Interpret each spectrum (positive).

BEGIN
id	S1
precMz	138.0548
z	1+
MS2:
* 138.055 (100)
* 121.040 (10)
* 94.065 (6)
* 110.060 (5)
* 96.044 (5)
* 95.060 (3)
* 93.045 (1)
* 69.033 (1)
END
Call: Best ion formula, uncertain: C7H8NO2+. (p = 0.67). Observed at 16 s.
Assigned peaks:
  69.033 C4H5O+
  94.065 C6H8N+
  96.044 C5H6NO+
  110.060 C6H8NO+
  138.055 precursor

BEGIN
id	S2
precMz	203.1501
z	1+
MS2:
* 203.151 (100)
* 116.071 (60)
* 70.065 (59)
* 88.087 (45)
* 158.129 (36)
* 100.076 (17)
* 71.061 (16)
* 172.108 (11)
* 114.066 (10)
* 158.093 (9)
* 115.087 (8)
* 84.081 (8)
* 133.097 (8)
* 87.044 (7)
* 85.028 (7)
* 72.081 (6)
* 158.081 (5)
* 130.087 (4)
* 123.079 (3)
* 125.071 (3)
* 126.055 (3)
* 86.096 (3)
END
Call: Tentatively Symmetric dimethylarginine, CN=C(NC)NCCCC(N)C(=O)O (C8H18N4O2, [M+H]+). Class: Carboxylic acids and derivatives. (p = 0.51). Observed at 18 s.
Ranked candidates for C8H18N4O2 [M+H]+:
  Symmetric dimethylarginine, CN=C(NC)NCCCC(N)C(=O)O: 0.51
  N,N-dimethylarginine, [H]N=C(NCCCC(N)C(=O)O)N(C)C: 0.12
  other: 0.37
Assigned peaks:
  70.065 C4H8N+
  71.061 C3H7N2+
  72.081 C4H10N+
  84.081 C5H10N+
  85.028 C4H5O2+
  86.096 C5H12N+
  87.044 C4H7O2+
  88.087 C3H10N3+
  100.076 C5H10NO+
  114.066 C4H8N3O+
  115.087 C5H11N2O+
  116.071 C5H10NO2+
  125.071 C6H9N2O+
  130.087 C6H12NO2+
  133.097 C5H13N2O2+
  158.093 C6H12N3O2+
  158.129 C7H16N3O+
  172.108 C7H14N3O2+
  203.151 precursor

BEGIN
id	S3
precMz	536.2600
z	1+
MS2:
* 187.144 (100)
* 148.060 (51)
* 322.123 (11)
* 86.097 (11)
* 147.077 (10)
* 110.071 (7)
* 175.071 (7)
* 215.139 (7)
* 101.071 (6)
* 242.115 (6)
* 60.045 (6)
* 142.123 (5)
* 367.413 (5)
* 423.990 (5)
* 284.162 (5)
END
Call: By mass alone: 142.123 C8H16NO+, 110.071 C5H8N3+, 101.071 C4H9N2O+, 86.097 C5H12N+, 60.045 C2H6NO+. Candidate ion formulas, none certain: C26H38N3O9+ 0.19. Observed at 27 s.

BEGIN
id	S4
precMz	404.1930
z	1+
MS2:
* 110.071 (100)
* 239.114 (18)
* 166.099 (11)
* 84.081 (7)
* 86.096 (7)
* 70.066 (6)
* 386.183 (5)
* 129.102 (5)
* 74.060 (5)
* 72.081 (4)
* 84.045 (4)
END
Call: Likely CC(O)C(NC(=O)C(N)Cc1cnc[nH]1)C(=O)NC(Cc1ccccc1)C(=O)O or a close isomer (C19H25N5O5, [M+H]+). Class: Polypeptides. (p = 0.74). Observed at 33 s.
Ranked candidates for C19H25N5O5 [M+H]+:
  CC(O)C(NC(=O)C(N)Cc1cnc[nH]1)C(=O)NC(Cc1ccccc1)C(=O)O: 0.74
  other: 0.26
Assigned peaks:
  70.066 C4H8N+
  72.081 C4H10N+
  74.060 C3H8NO+
  84.045 C4H6NO+
  84.081 C5H10N+
  86.096 C5H12N+
  110.071 C5H8N3+
  129.102 C6H13N2O+
  166.099 C10H14O2+•
  239.114 C10H15N4O3+
  386.183 C19H24N5O4+

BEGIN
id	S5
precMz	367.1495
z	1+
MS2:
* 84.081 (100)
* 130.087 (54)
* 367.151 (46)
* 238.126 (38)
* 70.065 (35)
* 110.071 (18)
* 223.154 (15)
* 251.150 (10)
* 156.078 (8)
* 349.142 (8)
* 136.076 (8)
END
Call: Tentatively 1-beta-D-Glucopyranosyl-L-tryptophan, NC(Cc1cn(C2OC(CO)C(O)C(O)C2O)c2ccccc12)C(=O)O or a related isomer (C17H22N2O7, [M+H]+). A better scan would help confirm this. (p = 0.52). Observed at 35 s.
Ranked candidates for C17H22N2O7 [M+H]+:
  1-beta-D-Glucopyranosyl-L-tryptophan, NC(Cc1cn(C2OC(CO)C(O)C(O)C2O)c2ccccc12)C(=O)O: 0.34
  Tryptophan 2-C-mannoside, NC(Cc1c(C2OC(CO)C(O)C(O)C2O)[nH]c2ccccc12)C(=O)O: 0.03
  other: 0.63
Assigned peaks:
  70.065 C4H8N+
  84.081 C5H10N+
  130.087 C6H12NO2+
  136.076 C8H10NO+
  367.151 precursor

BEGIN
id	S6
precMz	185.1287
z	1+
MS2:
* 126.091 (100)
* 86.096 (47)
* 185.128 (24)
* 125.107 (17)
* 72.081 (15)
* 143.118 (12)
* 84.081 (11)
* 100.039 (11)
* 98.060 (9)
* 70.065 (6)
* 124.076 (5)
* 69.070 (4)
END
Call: Likely formula C9H16N2O2 ([M+H]+, ion C9H17N2O2+). (p = 0.79). Observed at 38 s.
Ranked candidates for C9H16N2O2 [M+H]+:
  N-[3-(2-oxopyrrolidin-1-yl)propyl]acetamide, CC(=O)NCCCN1CCCC1=O: 0.13
  N-(4-acetamidobutyl)prop-2-enamide, C=CC(=O)NCCCCNC(C)=O (in silico): 0.03
  other: 0.84
Assigned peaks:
  69.070 C5H9+
  70.065 C4H8N+
  72.081 C4H10N+
  84.081 C5H10N+
  86.096 C5H12N+
  98.060 C5H8NO+
  100.039 C4H6NO2+
  124.076 C7H10NO+
  125.107 C7H13N2+
  126.091 C7H12NO+
  143.118 C7H15N2O+
  185.128 precursor

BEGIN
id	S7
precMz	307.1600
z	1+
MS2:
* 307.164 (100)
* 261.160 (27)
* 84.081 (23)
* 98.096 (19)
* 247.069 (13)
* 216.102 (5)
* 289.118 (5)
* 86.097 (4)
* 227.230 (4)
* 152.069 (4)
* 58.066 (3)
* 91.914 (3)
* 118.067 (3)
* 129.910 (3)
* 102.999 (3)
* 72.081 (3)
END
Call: By mass alone: 98.096 C6H12N+, 86.097 C5H12N+, 84.081 C5H10N+, 72.081 C4H10N+, 58.066 C3H8N+. Observed at 39 s.

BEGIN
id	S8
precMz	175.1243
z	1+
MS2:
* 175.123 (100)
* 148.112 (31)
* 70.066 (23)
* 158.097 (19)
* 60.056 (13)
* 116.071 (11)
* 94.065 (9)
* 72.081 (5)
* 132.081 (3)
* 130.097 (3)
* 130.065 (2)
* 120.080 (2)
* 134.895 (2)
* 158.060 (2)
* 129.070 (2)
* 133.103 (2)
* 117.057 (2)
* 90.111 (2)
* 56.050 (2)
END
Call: By mass alone: 158.097 C11H12N+, 148.112 C10H14N+, 132.081 C9H10N+, 130.065 C9H8N+, 129.070 C10H9+, 120.080 C8H10N+, 94.065 C6H8N+, 70.066 C4H8N+, 56.050 C3H6N+. Observed at 41 s.

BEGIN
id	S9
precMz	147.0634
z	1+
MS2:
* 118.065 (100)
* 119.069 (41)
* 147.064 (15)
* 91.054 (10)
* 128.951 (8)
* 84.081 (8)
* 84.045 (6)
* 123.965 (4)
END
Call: The ion is C9H8NO+. The selected precursor is its M+1 isotope peak. (p = 0.95). Observed at 55 s.

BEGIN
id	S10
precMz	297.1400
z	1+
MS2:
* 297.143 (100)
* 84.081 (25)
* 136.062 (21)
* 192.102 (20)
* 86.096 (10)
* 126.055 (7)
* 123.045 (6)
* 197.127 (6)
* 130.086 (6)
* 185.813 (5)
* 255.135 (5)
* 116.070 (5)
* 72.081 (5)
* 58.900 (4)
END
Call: By mass alone: 126.055 C6H8NO2+, 116.070 C5H10NO2+, 86.096 C5H12N+, 84.081 C5H10N+, 72.081 C4H10N+. Observed at 57 s.

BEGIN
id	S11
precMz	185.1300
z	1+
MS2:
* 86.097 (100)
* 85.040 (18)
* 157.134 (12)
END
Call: By mass alone: 157.134 C8H17N2O+, 86.097 C5H12N+, 85.040 C3H5N2O+. Observed at 117 s.

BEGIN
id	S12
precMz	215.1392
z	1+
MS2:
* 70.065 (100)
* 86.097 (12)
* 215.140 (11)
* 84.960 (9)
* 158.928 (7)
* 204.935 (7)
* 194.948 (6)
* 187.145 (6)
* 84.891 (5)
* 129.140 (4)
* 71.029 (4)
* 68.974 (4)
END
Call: Likely formula C10H18N2O3 ([M+H]+, ion C10H19N2O3+). Class: Carboxylic acids and derivatives. A better scan would help confirm this. (p = 0.91). Observed at 121 s.
Ranked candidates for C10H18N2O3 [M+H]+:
  H-Pro-Val-OH, CC(C)C(NC(=O)C1CCCN1)C(=O)O: 0.21
  other: 0.79
Assigned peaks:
  70.065 C4H8N+
  86.097 C5H12N+
  187.145 C9H19N2O2+
  215.140 precursor

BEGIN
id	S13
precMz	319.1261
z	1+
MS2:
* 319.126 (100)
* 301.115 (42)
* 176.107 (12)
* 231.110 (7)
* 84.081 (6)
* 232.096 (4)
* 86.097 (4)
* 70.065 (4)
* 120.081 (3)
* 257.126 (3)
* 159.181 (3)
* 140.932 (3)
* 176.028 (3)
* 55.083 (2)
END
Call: Likely formula C14H20N2O5 ([M+Na]+, ion C14H20N2NaO5+). (p = 0.89). Observed at 147 s.
Ranked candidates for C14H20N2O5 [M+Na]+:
  CC(=O)NC(CCCCn1c(C=O)ccc1CO)C(=O)O (in silico): 0.20
  CC=CC1CC(C(=O)O)N2C(=O)CC(O)C(NC(C)=O)C12: 0.07
  other: 0.73
Assigned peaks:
  70.065 C4H8N+
  84.081 C5H10N+
  86.097 C5H12N+
  120.081 C8H10N+
  176.107 C11H14NO+
  231.110 C11H16N2NaO2+
  232.096 C13H14NO3+
  257.126 C13H18N2NaO2+
  301.115 C14H18N2NaO4+
  319.126 precursor

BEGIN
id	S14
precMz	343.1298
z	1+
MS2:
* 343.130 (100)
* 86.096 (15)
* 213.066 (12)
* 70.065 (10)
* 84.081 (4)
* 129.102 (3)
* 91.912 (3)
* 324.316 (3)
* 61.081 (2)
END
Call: By mass alone: 86.096 C5H12N+, 84.081 C5H10N+, 70.065 C4H8N+. Candidate ion formulas, none certain: C18H19N2O5+ 0.19. Observed at 149 s.

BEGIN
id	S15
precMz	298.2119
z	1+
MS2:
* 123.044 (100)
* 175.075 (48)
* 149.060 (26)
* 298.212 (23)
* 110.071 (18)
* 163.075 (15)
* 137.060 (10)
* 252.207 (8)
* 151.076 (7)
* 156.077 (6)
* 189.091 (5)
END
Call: The ion is C15H28N3O3+. Class: Carboxylic acids and derivatives. A better scan would help confirm this. (p = 0.94). Observed at 151 s.
Assigned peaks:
  110.071 C5H8N3+
  123.044 C7H7O2+
  137.060 C8H9O2+
  149.060 C9H9O2+
  151.076 C9H11O2+
  156.077 C6H10N3O2+
  163.075 C10H11O2+
  252.207 C14H26N3O+
  298.212 precursor

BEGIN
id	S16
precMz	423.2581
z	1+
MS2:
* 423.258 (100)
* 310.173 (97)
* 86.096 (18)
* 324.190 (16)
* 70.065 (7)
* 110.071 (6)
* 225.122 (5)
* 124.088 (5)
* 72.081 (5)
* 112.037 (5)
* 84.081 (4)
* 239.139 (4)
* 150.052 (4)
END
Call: Likely formula C19H36N4O5 ([M+Na]+, ion C19H36N4NaO5+). A better scan would help confirm this. (p = 0.88). Observed at 159 s.
Assigned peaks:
  70.065 C4H8N+
  72.081 C4H10N+
  84.081 C5H10N+
  86.096 C5H12N+
  110.071 C5H8N3+
  112.037 C3H7NNaO2+
  124.088 C6H10N3+
  150.052 C6H9NNaO2+
  225.122 C9H18N2NaO3+
  239.139 C12H19N2O3+
  310.173 C13H25N3NaO4+
  324.190 C14H27N3NaO4+
  423.258 precursor

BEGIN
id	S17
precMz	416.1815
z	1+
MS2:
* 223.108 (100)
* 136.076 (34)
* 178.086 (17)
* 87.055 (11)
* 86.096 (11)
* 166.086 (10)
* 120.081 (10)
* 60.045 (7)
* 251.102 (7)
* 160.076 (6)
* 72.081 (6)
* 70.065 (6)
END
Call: Likely Ser-Tyr-Phe, NC(CO)C(=O)NC(Cc1ccc(O)cc1)C(=O)NC(Cc1ccccc1)C(=O)O or a close isomer (C21H25N3O6, [M+H]+). (p = 0.72). Observed at 162 s.
Ranked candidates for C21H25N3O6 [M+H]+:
  Ser-Tyr-Phe, NC(CO)C(=O)NC(Cc1ccc(O)cc1)C(=O)NC(Cc1ccccc1)C(=O)O: 0.72
  Ser-Phe-Tyr, NC(CO)C(=O)NC(Cc1ccccc1)C(=O)NC(Cc1ccc(O)cc1)C(=O)O: 0.03
  other: 0.25
Assigned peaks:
  60.045 C2H6NO+
  70.065 C4H8N+
  72.081 C4H10N+
  86.096 C5H12N+
  87.055 C3H7N2O+
  120.081 C8H10N+
  136.076 C8H10NO+
  160.076 C10H10NO+
  166.086 C9H12NO2+
  178.086 C10H12NO2+
  223.108 C11H15N2O3+
  251.102 C12H15N2O4+

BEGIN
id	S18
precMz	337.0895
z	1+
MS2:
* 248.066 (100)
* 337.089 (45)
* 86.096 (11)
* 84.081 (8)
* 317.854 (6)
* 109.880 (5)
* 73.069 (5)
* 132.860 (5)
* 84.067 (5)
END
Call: By mass alone: 86.096 C5H12N+, 84.081 C5H10N+. Observed at 171 s.

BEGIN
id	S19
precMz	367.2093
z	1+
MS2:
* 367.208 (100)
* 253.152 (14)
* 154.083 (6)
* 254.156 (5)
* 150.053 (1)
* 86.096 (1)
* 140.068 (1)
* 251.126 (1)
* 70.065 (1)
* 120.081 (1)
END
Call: By mass alone: 120.081 C8H10N+, 86.096 C5H12N+, 70.065 C4H8N+. Observed at 177 s.

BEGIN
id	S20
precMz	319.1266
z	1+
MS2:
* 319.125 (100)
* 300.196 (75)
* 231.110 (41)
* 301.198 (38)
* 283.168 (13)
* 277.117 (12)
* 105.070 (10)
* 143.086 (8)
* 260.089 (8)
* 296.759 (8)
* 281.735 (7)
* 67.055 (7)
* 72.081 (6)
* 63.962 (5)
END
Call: The ion is C14H20N2NaO5+. A better scan would help confirm this. Observed at 193 s.

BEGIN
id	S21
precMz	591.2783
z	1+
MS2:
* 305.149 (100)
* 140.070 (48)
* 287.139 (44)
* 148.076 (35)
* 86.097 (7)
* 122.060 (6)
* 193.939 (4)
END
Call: Best ion formula, uncertain: C32H39N4O7+. (p = 0.65). Observed at 204 s.
Assigned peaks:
  86.097 C5H12N+
  122.060 C7H8NO+
  140.070 C7H10NO2+
  148.076 C9H10NO+
  287.139 C16H19N2O3+
  305.149 C16H21N2O4+

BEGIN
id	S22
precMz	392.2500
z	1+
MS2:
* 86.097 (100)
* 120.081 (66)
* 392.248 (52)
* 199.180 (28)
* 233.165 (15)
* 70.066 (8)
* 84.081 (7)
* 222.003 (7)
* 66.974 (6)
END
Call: By mass alone: 120.081 C8H10N+, 86.097 C5H12N+, 84.081 C5H10N+, 70.066 C4H8N+. Observed at 209 s.

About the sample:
Organism: Mus musculus
MS platform: Q Exactive
Method: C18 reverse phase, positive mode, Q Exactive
Setting: normal light:dark cycle
Material: feces
Time: day 48
Social defeat: SHC
Treatment: vehicle (borate-buffered saline)
Latitude and longitude as deposited: 40.10 N, 107.25 W
Strain: C57BL/6N
Title: ONR Primary - Stool
